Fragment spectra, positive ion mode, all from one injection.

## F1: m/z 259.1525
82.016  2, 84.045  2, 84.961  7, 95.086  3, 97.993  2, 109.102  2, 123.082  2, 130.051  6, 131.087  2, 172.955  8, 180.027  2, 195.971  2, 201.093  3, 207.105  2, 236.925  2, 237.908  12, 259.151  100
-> Fragments with one fitting formula: 109.102 C8H13+, 95.086 C7H11+, 84.045 C4H6NO+. Observed at 2.1 min.

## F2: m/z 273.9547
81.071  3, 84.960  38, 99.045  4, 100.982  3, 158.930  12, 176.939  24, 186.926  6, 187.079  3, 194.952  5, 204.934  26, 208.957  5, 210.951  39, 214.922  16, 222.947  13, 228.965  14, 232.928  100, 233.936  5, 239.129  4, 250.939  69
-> Likely inorganic or metal-containing ion. Estimated probability 0.80. Observed at 2.1 min.

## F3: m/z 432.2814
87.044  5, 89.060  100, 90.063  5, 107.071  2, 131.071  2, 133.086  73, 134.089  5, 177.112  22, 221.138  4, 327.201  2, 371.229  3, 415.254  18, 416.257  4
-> Likely Nonaethylene glycol, OCCOCCOCCOCCOCCOCCOCCOCCOCCO (C18H38O10, [M+NH4]+). Likely class: Organooxygen compounds. Estimated probability 0.88. Observed at 2.1 min.
Peak formulas, by exact mass: 87.044 C4H7O2+; 89.060 C4H9O2+ (*CCOCCO); 133.086 C6H13O3+ (*CCOCCOCCO); 177.112 C8H17O4+ (*CCOCCOCCOCCO); 415.254 C18H39O10+ (loss of NH3)
Structure candidates for C18H38O10 [M+NH4]+, most likely first: Nonaethylene glycol, OCCOCCOCCOCCOCCOCCOCCOCCOCCO 0.88; none of these 0.12

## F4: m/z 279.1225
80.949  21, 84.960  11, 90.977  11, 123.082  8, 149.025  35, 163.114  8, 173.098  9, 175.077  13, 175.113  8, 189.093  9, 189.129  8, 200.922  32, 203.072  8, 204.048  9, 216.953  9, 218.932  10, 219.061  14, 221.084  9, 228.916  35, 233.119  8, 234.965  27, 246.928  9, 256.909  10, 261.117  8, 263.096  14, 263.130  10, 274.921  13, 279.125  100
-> Tentative composition C15H19O5+. Some main peaks are unassigned, so the spectrum may be mixed. Observed at 2.1 min.

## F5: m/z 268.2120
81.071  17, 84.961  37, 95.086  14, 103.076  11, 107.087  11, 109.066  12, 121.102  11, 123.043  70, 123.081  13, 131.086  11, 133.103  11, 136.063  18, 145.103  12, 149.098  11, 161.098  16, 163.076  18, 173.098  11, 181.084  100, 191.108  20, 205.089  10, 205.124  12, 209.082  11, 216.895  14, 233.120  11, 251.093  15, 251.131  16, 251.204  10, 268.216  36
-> Tentative composition C12H30NO5+. A better scan would help confirm this. Some main peaks are unassigned, so the spectrum may be mixed. Observed at 2.0 min.

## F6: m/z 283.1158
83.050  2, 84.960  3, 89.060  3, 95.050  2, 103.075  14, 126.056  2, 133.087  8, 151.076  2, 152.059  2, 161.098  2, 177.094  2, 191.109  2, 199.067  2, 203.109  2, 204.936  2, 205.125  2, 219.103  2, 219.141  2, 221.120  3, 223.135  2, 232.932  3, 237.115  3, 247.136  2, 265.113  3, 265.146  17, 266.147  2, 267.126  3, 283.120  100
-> Fragments with one fitting formula: 89.060 C4H9O2+, 83.050 C5H7O+. Observed at 2.0 min.

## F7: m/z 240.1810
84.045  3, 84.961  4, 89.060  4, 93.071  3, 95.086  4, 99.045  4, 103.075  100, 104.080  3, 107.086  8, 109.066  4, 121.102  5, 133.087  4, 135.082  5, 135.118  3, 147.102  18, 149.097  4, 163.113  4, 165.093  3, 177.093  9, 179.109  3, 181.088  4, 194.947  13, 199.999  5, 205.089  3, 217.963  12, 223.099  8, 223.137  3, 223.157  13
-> Tetraglyme, COCCOCCOCCOCCOC; C10H22O5, [M+NH4]+. No standard was run. Likely class: Organooxygen compounds. A better scan would help confirm this. Estimated probability 0.91. Observed at 2.2 min.
Peak formulas, by exact mass: 89.060 C4H9O2+ (*COCCOC); 95.086 C7H11+; 99.045 C5H7O2+; 103.075 C5H11O2+ (*CCOCCOC); 107.086 C8H11+; 121.102 C9H13+; 147.102 C7H15O3+ (*CCOCCOCCOC)
Structure candidates for C10H22O5 [M+NH4]+, most likely first: Tetraglyme, COCCOCCOCCOCCOC 0.91; none of these 0.09

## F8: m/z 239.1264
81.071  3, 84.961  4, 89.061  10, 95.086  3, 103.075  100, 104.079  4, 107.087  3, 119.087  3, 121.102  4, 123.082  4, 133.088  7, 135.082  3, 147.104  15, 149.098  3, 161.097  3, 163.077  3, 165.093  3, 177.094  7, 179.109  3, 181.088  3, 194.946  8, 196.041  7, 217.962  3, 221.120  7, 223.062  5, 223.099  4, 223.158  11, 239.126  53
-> Tentative composition C13H19O4+. The call may need more than this one scan. Estimated probability 0.72. Observed at 2.2 min.
Peak formulas, by exact mass: 89.061 C4H9O2+; 103.075 C5H11O2+; 239.126 C13H19O4+ precursor

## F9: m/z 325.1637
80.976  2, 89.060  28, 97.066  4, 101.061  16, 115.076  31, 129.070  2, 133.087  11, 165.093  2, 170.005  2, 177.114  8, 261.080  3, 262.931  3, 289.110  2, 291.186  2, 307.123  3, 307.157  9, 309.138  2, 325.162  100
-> Tentative composition C15H26NaO6+. Estimated probability 0.65. Observed at 2.1 min.
Peak formulas, by exact mass: 89.060 C4H9O2+; 97.066 C6H9O+; 101.061 C5H9O2+; 115.076 C6H11O2+; 129.070 C10H9+; 133.087 C6H13O3+; 325.162 C15H26NaO6+ precursor

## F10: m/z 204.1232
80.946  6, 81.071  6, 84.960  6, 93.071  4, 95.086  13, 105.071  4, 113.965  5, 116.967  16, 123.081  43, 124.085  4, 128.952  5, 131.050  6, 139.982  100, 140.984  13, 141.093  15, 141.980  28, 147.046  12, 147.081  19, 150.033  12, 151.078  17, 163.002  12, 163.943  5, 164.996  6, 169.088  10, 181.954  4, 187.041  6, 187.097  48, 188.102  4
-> Likely formula C9H14O4 ([M+NH4]+, ion C9H18NO4+). Some main peaks are unassigned, so the spectrum may be mixed. Observed at 2.1 min.

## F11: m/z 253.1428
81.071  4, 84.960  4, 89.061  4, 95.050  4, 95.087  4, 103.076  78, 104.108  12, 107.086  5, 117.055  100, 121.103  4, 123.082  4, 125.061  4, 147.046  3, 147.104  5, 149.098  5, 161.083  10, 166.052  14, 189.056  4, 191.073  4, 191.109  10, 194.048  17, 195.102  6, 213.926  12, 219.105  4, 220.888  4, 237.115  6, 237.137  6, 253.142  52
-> Tentative composition C14H21O4+. The call may need more than this one scan. Estimated probability 0.72. Observed at 2.0 min.
Peak formulas, by exact mass: 81.071 C6H9+; 103.076 C5H11O2+; 107.086 C8H11+; 117.055 C5H9O3+; 195.102 C11H15O3+ (loss of C3H6O); 253.142 C14H21O4+ precursor

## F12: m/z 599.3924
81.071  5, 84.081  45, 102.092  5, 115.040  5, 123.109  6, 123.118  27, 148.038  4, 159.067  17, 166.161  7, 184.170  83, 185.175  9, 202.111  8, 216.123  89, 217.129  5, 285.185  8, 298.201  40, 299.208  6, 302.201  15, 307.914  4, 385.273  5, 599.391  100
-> Tentative composition C31H55N2O9+. Estimated probability 0.67. Observed at 2.1 min.
Peak formulas, by exact mass: 81.071 C6H9+; 84.081 C5H10N+; 102.092 C5H12NO+; 115.040 C5H7O3+; 123.118 C9H15+; 148.038 C8H6NO2+; 184.170 C11H22NO+; 216.123 C10H18NO4+; 285.185 C19H25O2+; 298.201 C16H28NO4+; 385.273 C20H37N2O5+; 599.391 C31H55N2O9+ precursor

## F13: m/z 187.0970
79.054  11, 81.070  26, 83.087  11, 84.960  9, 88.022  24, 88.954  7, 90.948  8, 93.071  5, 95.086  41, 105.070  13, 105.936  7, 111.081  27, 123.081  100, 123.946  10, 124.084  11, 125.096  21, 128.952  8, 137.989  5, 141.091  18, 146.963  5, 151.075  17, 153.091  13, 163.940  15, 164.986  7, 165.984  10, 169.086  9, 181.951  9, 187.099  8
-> Likely formula C9H14O4 ([M+H]+, ion C9H15O4+). Estimated probability 0.86. Observed at 2.1 min.
Peak formulas, by exact mass: 79.054 C6H7+; 81.070 C6H9+; 83.087 C6H11+; 93.071 C7H9+ (loss of C2H6O4); 95.086 C7H11+ (loss of C2H4O4); 105.070 C8H9+ (loss of CH6O4); 111.081 C7H11O+ (loss of C2H4O3); 123.081 C8H11O+ (loss of CH2O2 + H2O); 125.096 C8H13O+ (loss of CH2O3); 141.091 C8H13O2+ (loss of CH2O2); 151.075 C9H11O2+ (loss of 2 H2O); 169.086 C9H13O3+ (loss of H2O)

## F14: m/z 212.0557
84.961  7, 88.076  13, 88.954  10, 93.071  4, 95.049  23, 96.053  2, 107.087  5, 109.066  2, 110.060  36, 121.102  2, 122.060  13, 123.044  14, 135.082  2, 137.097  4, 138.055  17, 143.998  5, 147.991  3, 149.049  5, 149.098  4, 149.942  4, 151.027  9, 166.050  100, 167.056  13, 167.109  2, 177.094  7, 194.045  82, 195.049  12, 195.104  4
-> [M+H]+ of C9H9NO5; best candidate, uncertain: DIMBOA, COc1ccc2c(c1)OC(O)C(=O)N2O. Likely class: Benzoxazines. Estimated probability 0.68. Observed at 2.0 min.
Peak formulas, by exact mass: 93.071 C7H9+; 95.049 C6H7O+; 110.060 C6H8NO+; 122.060 C7H8NO+ (loss of C2H2O4); 123.044 C7H7O2+ (loss of C2H3NO3); 138.055 C7H8NO2+ (loss of C2H2O3); 166.050 C8H8NO3+ (loss of CH2O2); 194.045 C9H8NO4+ (loss of H2O)
Structure candidates for C9H9NO5 [M+H]+, most likely first: DIMBOA, COc1ccc2c(c1)OC(O)C(=O)N2O 0.68; N-hydroxy-N-(2-hydroxy-4-methoxyphenyl)-2-oxoacetamide, COc1ccc(N(O)C(=O)C=O)c(O)c1 0.05; 4-hydroxy-7-methoxy-4-oxido-1,4-benzoxazin-4-ium-2-ol, COc1ccc2c(c1)OC(O)=C[N+]2([O-])O 0.04; none of these 0.23

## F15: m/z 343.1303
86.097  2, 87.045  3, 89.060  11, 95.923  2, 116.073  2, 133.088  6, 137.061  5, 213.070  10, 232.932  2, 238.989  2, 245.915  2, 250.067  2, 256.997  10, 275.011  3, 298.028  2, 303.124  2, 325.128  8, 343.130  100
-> Fragments with one fitting formula: 89.060 C4H9O2+, 87.045 C4H7O2+, 86.097 C5H12N+. Observed at 2.0 min.

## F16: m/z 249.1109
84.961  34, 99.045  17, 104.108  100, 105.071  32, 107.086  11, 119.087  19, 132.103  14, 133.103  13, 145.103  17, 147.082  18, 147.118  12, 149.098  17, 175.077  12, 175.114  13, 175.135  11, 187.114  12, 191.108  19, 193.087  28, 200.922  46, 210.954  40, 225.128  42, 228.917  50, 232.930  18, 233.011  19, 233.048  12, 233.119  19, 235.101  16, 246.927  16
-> Fragments with one fitting formula: 147.118 C11H15+, 133.103 C10H13+, 132.103 C6H14NO2+, 119.087 C9H11+, 107.086 C8H11+, 105.071 C8H9+, 104.108 C5H14NO+, 99.045 C5H7O2+. Observed at 2.1 min.

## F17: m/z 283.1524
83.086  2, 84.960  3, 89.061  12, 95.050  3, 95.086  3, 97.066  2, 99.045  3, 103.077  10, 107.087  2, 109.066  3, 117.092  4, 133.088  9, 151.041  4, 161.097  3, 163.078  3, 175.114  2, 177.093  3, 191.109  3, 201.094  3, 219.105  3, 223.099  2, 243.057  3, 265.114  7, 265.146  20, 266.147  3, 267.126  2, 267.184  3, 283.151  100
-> Fragments with one fitting formula: 107.087 C8H11+, 103.077 C5H11O2+, 99.045 C5H7O2+, 97.066 C6H9O+, 95.086 C7H11+, 89.061 C4H9O2+, 83.086 C6H11+. Observed at 2.1 min.

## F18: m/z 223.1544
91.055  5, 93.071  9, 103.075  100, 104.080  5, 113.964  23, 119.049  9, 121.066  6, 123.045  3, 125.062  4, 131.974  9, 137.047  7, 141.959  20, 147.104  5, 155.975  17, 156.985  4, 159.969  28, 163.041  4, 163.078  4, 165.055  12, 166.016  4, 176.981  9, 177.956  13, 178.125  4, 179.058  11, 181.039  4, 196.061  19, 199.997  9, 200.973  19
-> Likely Tetraglyme, COCCOCCOCCOCCOC or a close isomer (C10H22O5, [M+H]+). Some main peaks are unassigned, so the spectrum may be mixed. Observed at 2.0 min.

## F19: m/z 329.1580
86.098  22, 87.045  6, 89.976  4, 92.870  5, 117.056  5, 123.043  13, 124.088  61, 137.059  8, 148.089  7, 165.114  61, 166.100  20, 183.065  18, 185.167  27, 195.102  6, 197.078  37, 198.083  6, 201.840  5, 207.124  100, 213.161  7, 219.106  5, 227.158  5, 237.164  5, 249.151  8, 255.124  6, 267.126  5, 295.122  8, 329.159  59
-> Fragments with one fitting formula: 87.045 C4H7O2+, 86.098 C5H12N+. Observed at 2.0 min.

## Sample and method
Organism or sample type: Zea mays
Mass spectrometer: Q-Exactive
Preparation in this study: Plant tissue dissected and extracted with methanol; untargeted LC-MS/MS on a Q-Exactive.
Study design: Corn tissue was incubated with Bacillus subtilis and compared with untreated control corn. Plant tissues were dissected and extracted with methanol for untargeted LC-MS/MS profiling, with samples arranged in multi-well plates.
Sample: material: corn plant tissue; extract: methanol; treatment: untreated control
Project: Corn-Bacillus Interaction V
